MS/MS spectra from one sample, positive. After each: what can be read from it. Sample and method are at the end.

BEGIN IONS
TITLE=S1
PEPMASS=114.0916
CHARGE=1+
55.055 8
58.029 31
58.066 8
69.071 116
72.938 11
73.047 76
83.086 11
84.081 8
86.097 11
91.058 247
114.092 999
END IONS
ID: Ion C6H12NO+, likely [M+H]+ of C6H11NO; structure open. It comes off at 676 s.

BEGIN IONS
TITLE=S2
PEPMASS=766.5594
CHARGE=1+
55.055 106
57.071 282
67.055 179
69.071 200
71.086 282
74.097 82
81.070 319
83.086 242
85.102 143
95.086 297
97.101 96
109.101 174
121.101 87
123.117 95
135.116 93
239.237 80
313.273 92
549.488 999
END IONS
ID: Ion formula probably C40H81NO10P+. It comes off at 676 s.
Peaks:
- 55.055 C4H7+
- 57.071 C4H9+
- 67.055 C5H7+
- 69.071 C5H9+
- 71.086 C5H11+
- 81.070 C6H9+
- 83.086 C6H11+
- 85.102 C6H13+
- 95.086 C7H11+
- 97.101 C7H13+
- 109.101 C8H13+
- 121.101 C9H13+
- 123.117 C9H15+
- 135.116 C10H15+
- 239.237 C16H31O+
- 549.488 C35H65O4+

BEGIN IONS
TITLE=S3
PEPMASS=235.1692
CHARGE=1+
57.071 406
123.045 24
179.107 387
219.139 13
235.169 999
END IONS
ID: [M+H]+ of C15H22O2, probably 3,5-Ditert-butyl-4-hydroxybenzaldehyde, CC(C)(C)c1cc(C=O)cc(C(C)(C)C)c1O. It comes off at 677 s.
Candidates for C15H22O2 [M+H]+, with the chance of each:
- 3,5-Ditert-butyl-4-hydroxybenzaldehyde, CC(C)(C)c1cc(C=O)cc(C(C)(C)C)c1O 0.72
- 3,5-Di-tert-butylsalicylaldehyde, CC(C)(C)c1cc(C=O)c(O)c(C(C)(C)C)c1 0.06
- something else 0.22
Peaks:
- 57.071 C4H9+ from *C(C)(C)C
- 123.045 C7H7O2+ loss of C8H16
- 179.107 C11H15O2+ from *c1cc(C=O)cc(C(C)(C)C)c1O
- 235.169 C15H23O2+ precursor

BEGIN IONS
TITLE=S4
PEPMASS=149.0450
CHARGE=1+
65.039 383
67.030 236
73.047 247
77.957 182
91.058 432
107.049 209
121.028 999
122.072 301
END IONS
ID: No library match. No formula scored well. It comes off at 680 s.

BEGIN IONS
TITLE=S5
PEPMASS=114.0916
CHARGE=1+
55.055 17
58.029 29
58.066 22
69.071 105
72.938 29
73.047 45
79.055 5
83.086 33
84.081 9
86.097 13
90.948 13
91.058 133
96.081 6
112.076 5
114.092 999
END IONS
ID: Ion C6H12NO+, likely [M+H]+ of C6H11NO; structure open. It comes off at 683 s.

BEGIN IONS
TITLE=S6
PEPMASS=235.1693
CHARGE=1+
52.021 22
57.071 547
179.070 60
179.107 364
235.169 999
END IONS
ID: Ion C15H23O2+, likely [M+H]+ of C15H22O2; structure open. It comes off at 684 s.
Candidates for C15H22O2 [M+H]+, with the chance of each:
- 3,5-Ditert-butyl-4-hydroxybenzaldehyde, CC(C)(C)c1cc(C=O)cc(C(C)(C)C)c1O 0.44
- 3,5-Di-tert-butylsalicylaldehyde, CC(C)(C)c1cc(C=O)c(O)c(C(C)(C)C)c1 0.09
- 2-methylpropyl 4-tert-butylbenzoate, CC(C)COC(=O)c1ccc(C(C)(C)C)cc1 0.04
- something else 0.43
Peaks:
- 57.071 C4H9+ loss of C11H14O2
- 179.107 C11H15O2+ loss of C4H8
- 235.169 C15H23O2+ precursor

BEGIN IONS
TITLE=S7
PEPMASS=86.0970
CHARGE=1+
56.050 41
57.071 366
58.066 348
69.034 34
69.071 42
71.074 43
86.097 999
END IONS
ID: Ion C5H12N+, likely [M+H]+ of C5H11N; structure open. It comes off at 686 s.
Candidates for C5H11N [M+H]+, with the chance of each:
- 1-ethyl-2-methylaziridine, CCN1CC1C 0.08
- 1,2-dimethylcyclopropan-1-amine, CC1CC1(C)N 0.04
- 2-ethyl-3-methylaziridine, CCC1NC1C 0.03
- something else 0.85
Peaks:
- 56.050 C3H6N+ loss of C2H6
- 57.071 C4H9+ loss of CH3N
- 58.066 C3H8N+ loss of C2H4
- 69.071 C5H9+ loss of NH3
- 86.097 C5H12N+ precursor

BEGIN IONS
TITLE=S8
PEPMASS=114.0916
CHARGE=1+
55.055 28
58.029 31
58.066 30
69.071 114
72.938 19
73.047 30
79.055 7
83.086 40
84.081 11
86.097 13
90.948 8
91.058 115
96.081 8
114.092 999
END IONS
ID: Ion C6H12NO+, likely [M+H]+ of C6H11NO; structure open. It comes off at 689 s.
Candidates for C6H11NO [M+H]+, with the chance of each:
- N-Formylpiperidine, O=CN1CCCCC1 0.37
- Caprolactam, OC1=NCCCCC1 0.10
- something else 0.53
Peaks:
- 55.055 C4H7+ loss of C2H5NO
- 58.029 C2H4NO+ loss of C4H8
- 58.066 C3H8N+ loss of C3H4O
- 69.071 C5H9+ loss of CH3NO
- 79.055 C6H7+ loss of H2O + NH3
- 84.081 C5H10N+ loss of CH2O
- 86.097 C5H12N+ loss of CO
- 96.081 C6H10N+ loss of H2O
- 114.092 C6H12NO+ precursor

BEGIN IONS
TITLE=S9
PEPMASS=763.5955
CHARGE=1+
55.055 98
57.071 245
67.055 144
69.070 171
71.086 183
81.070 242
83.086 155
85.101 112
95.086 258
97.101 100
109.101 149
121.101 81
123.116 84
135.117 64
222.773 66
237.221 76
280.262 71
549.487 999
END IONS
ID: A weak lead: PE 36:1, C41H80NO8P, [M+NH4]+. It comes off at 690 s.
Peaks:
- 55.055 C4H7+
- 57.071 C4H9+
- 67.055 C5H7+
- 69.070 C5H9+
- 71.086 C5H11+
- 81.070 C6H9+
- 83.086 C6H11+
- 85.101 C6H13+
- 95.086 C7H11+
- 97.101 C7H13+
- 109.101 C8H13+
- 121.101 C9H13+
- 123.116 C9H15+
- 135.117 C10H15+
- 549.487 C35H65O4+

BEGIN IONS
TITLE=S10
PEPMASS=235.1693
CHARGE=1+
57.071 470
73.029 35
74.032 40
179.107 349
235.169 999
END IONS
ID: Ion C15H23O2+, likely [M+H]+ of C15H22O2; structure open. It comes off at 690 s.
Candidates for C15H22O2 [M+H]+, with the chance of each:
- 3,5-Ditert-butyl-4-hydroxybenzaldehyde, CC(C)(C)c1cc(C=O)cc(C(C)(C)C)c1O 0.44
- 3,5-Di-tert-butylsalicylaldehyde, CC(C)(C)c1cc(C=O)c(O)c(C(C)(C)C)c1 0.08
- 2-methylpropyl 4-tert-butylbenzoate, CC(C)COC(=O)c1ccc(C(C)(C)C)cc1 0.04
- something else 0.44
Peaks:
- 57.071 C4H9+ loss of C11H14O2
- 73.029 C3H5O2+ loss of C12H18
- 179.107 C11H15O2+ loss of C4H8
- 235.169 C15H23O2+ precursor

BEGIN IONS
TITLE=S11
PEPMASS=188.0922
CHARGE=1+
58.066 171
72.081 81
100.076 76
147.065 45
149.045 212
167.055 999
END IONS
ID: Reads as siloxane background ion. It comes off at 693 s.

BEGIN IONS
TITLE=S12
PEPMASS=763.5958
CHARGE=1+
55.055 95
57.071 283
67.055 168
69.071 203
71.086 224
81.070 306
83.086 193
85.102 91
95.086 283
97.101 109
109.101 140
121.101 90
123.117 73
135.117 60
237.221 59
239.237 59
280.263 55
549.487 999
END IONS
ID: Ion formula probably C41H84N2O8P+. It comes off at 695 s.
Peaks:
- 55.055 C4H7+
- 57.071 C4H9+
- 67.055 C5H7+
- 69.071 C5H9+
- 71.086 C5H11+
- 81.070 C6H9+
- 83.086 C6H11+
- 85.102 C6H13+
- 95.086 C7H11+
- 97.101 C7H13+
- 109.101 C8H13+
- 121.101 C9H13+
- 123.117 C9H15+
- 135.117 C10H15+
- 237.221 C16H29O+
- 239.237 C16H31O+

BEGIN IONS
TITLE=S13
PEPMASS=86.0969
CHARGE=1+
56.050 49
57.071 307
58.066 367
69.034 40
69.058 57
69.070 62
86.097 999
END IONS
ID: Ion C5H12N+, likely [M+H]+ of C5H11N; structure open. It comes off at 695 s.
Candidates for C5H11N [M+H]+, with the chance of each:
- 1-ethyl-2-methylaziridine, CCN1CC1C 0.08
- 1,2-dimethylcyclopropan-1-amine, CC1CC1(C)N 0.04
- 2-ethyl-3-methylaziridine, CCC1NC1C 0.03
- something else 0.85
Peaks:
- 56.050 C3H6N+ loss of C2H6
- 57.071 C4H9+ loss of CH3N
- 58.066 C3H8N+ loss of C2H4
- 69.070 C5H9+ loss of NH3
- 86.097 C5H12N+ precursor

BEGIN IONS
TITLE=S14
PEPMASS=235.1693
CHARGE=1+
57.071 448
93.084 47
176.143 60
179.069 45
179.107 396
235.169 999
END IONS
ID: Ion C15H23O2+, likely [M+H]+ of C15H22O2; structure open. It comes off at 695 s.
Candidates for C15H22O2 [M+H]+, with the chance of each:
- 3,5-Ditert-butyl-4-hydroxybenzaldehyde, CC(C)(C)c1cc(C=O)cc(C(C)(C)C)c1O 0.44
- 3,5-Di-tert-butylsalicylaldehyde, CC(C)(C)c1cc(C=O)c(O)c(C(C)(C)C)c1 0.09
- 2-methylpropyl 4-tert-butylbenzoate, CC(C)COC(=O)c1ccc(C(C)(C)C)cc1 0.04
- something else 0.43
Peaks:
- 57.071 C4H9+ loss of C11H14O2
- 179.107 C11H15O2+ loss of C4H8
- 235.169 C15H23O2+ precursor

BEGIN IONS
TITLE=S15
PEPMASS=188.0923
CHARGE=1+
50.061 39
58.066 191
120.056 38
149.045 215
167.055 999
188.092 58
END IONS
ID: Reads as siloxane background ion. It comes off at 699 s.

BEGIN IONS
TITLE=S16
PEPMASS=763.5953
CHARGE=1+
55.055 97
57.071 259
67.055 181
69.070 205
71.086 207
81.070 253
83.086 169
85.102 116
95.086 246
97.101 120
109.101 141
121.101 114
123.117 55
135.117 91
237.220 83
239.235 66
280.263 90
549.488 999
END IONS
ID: A weak lead: PE 36:1, C41H80NO8P, [M+NH4]+. It comes off at 701 s.
Peaks:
- 55.055 C4H7+
- 57.071 C4H9+
- 67.055 C5H7+
- 69.070 C5H9+
- 71.086 C5H11+
- 81.070 C6H9+
- 83.086 C6H11+
- 85.102 C6H13+
- 95.086 C7H11+
- 97.101 C7H13+
- 109.101 C8H13+
- 121.101 C9H13+
- 123.117 C9H15+
- 135.117 C10H15+
- 280.263 C18H34NO+
- 549.488 C35H65O4+

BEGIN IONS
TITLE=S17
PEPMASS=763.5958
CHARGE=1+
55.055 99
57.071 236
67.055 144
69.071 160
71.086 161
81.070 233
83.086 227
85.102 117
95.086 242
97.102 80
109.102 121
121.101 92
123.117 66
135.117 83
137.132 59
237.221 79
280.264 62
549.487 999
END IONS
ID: Ion formula probably C41H84N2O8P+. It comes off at 706 s.
Peaks:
- 55.055 C4H7+
- 57.071 C4H9+
- 67.055 C5H7+
- 69.071 C5H9+
- 71.086 C5H11+
- 81.070 C6H9+
- 83.086 C6H11+
- 85.102 C6H13+
- 95.086 C7H11+
- 97.102 C7H13+
- 109.102 C8H13+
- 121.101 C9H13+
- 123.117 C9H15+
- 135.117 C10H15+
- 137.132 C10H17+
- 237.221 C16H29O+
- 280.264 C18H34NO+

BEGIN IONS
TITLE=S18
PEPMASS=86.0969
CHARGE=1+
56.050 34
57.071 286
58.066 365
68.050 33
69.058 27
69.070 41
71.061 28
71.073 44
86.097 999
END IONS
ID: Ion C5H12N+, likely [M+H]+ of C5H11N; structure open. It comes off at 706 s.
Candidates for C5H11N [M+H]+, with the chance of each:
- 1-ethyl-2-methylaziridine, CCN1CC1C 0.08
- 1,2-dimethylcyclopropan-1-amine, CC1CC1(C)N 0.04
- 2-ethyl-3-methylaziridine, CCC1NC1C 0.03
- something else 0.85
Peaks:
- 56.050 C3H6N+ loss of C2H6
- 57.071 C4H9+ loss of CH3N
- 58.066 C3H8N+ loss of C2H4
- 69.070 C5H9+ loss of NH3
- 86.097 C5H12N+ precursor

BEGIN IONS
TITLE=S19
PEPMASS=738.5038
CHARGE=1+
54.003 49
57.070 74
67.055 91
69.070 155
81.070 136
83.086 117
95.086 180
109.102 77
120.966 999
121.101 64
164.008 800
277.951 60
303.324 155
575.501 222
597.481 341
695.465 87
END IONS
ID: The ion is C39H74NNaO8P+. Class: Glycerophospholipids. It comes off at 706 s.
Peaks:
- 57.070 C4H9+
- 67.055 C5H7+
- 69.070 C5H9+
- 81.070 C6H9+
- 83.086 C6H11+
- 95.086 C7H11+
- 109.102 C8H13+
- 121.101 C9H13+
- 164.008 C2H8NNaO4P+
- 575.501 C35H68NaO4+ loss of C4H6NO4P
- 695.465 C37H69NaO8P+ loss of C2H5N

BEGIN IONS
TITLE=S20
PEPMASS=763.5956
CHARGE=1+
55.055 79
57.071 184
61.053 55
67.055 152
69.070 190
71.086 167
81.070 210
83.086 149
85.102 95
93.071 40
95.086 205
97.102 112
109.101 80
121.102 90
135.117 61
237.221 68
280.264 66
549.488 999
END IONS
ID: A weak lead: PE 36:1, C41H80NO8P, [M+NH4]+. It comes off at 712 s.
Peaks:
- 55.055 C4H7+
- 57.071 C4H9+
- 67.055 C5H7+
- 69.070 C5H9+
- 71.086 C5H11+
- 81.070 C6H9+
- 83.086 C6H11+
- 85.102 C6H13+
- 95.086 C7H11+
- 97.102 C7H13+
- 109.101 C8H13+
- 121.102 C9H13+
- 135.117 C10H15+
- 237.221 C16H29O+
- 280.264 C18H34NO+
- 549.488 C35H65O4+

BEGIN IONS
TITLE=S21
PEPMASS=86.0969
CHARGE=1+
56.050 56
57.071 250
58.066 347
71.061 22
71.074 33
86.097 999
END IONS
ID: Ion C5H12N+, likely [M+H]+ of C5H11N; structure open. It comes off at 712 s.
Candidates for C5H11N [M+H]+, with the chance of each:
- 1-ethyl-2-methylaziridine, CCN1CC1C 0.08
- 1,2-dimethylcyclopropan-1-amine, CC1CC1(C)N 0.04
- 2-ethyl-3-methylaziridine, CCC1NC1C 0.03
- something else 0.85
Peaks:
- 56.050 C3H6N+ loss of C2H6
- 57.071 C4H9+ loss of CH3N
- 58.066 C3H8N+ loss of C2H4
- 86.097 C5H12N+ precursor

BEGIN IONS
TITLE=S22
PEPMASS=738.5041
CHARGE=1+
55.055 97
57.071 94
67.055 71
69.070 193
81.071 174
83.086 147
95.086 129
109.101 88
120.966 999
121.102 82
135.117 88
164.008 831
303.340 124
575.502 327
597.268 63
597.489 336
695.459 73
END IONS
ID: The ion is C39H74NNaO8P+. Class: Glycerophospholipids. It comes off at 712 s.
Peaks:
- 55.055 C4H7+
- 57.071 C4H9+
- 67.055 C5H7+
- 69.070 C5H9+
- 81.071 C6H9+
- 83.086 C6H11+
- 95.086 C7H11+
- 109.101 C8H13+
- 121.102 C9H13+
- 135.117 C10H15+
- 164.008 C2H8NNaO4P+
- 575.502 C35H68NaO4+ loss of C4H6NO4P

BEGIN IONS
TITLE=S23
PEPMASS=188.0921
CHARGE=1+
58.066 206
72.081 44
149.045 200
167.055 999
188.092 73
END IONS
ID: Reads as siloxane background ion. It comes off at 713 s.

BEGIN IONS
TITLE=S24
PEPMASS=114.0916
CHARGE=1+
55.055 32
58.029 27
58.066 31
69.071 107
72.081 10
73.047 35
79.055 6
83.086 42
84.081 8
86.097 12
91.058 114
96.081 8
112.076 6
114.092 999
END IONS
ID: Ion C6H12NO+, likely [M+H]+ of C6H11NO; structure open. It comes off at 716 s.
Candidates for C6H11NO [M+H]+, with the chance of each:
- N-Formylpiperidine, O=CN1CCCCC1 0.37
- Caprolactam, OC1=NCCCCC1 0.10
- something else 0.53
Peaks:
- 55.055 C4H7+ loss of C2H5NO
- 58.029 C2H4NO+ loss of C4H8
- 58.066 C3H8N+ loss of C3H4O
- 69.071 C5H9+ loss of CH3NO
- 72.081 C4H10N+ loss of C2H2O
- 79.055 C6H7+ loss of H2O + NH3
- 84.081 C5H10N+ loss of CH2O
- 86.097 C5H12N+ loss of CO
- 96.081 C6H10N+ loss of H2O
- 114.092 C6H12NO+ precursor

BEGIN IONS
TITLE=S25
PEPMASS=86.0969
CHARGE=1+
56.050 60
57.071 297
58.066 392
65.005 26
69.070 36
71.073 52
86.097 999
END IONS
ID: Ion C5H12N+, likely [M+H]+ of C5H11N; structure open. It comes off at 717 s.
Candidates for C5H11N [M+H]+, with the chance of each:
- 1-ethyl-2-methylaziridine, CCN1CC1C 0.08
- 1,2-dimethylcyclopropan-1-amine, CC1CC1(C)N 0.04
- 2-ethyl-3-methylaziridine, CCC1NC1C 0.03
- something else 0.85
Peaks:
- 56.050 C3H6N+ loss of C2H6
- 57.071 C4H9+ loss of CH3N
- 58.066 C3H8N+ loss of C2H4
- 69.070 C5H9+ loss of NH3
- 86.097 C5H12N+ precursor

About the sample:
Source: Escherichia coli
Instrument: Q Exactive HF
Preparation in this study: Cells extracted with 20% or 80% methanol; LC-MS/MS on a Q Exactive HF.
Genotype: cutA deletion
Extract: 20% methanol
Data set: Native metabolomics with CutA (E.coli) and cell extracts
